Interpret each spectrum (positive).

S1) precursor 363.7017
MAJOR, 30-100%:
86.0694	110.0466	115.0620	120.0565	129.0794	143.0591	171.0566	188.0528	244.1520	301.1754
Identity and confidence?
No confident match or formula. RT 1.5 min.

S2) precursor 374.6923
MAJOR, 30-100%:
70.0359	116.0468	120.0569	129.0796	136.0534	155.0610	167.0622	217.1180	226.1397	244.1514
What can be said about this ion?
No confident match or formula. RT 2.7 min.

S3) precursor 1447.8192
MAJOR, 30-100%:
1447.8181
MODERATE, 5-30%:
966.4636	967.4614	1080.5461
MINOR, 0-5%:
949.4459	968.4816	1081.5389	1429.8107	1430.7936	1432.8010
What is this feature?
Neutral losses: NH3 to 1430.7936. RT 5.0 min.

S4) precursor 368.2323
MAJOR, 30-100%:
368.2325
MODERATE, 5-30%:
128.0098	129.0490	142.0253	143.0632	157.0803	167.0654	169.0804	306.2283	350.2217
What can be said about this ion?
Neutral losses: H2O to 350.2217. RT 4.0 min.

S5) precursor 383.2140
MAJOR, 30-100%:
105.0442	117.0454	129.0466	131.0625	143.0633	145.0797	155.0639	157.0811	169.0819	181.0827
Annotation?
Low-mass fragments fit 105.0442 C6H5N2+. RT 3.9 min.

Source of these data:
Source given for the study: Skin microbe isolates
Acquired on: impact HD
Setting: human skin isolate
Extract: SPE HLB, 100% MeOH elution
Medium: TSB
Material: culture extract of skin isolate
Dataset: Human Skin Microbiome Isolates
MassIVE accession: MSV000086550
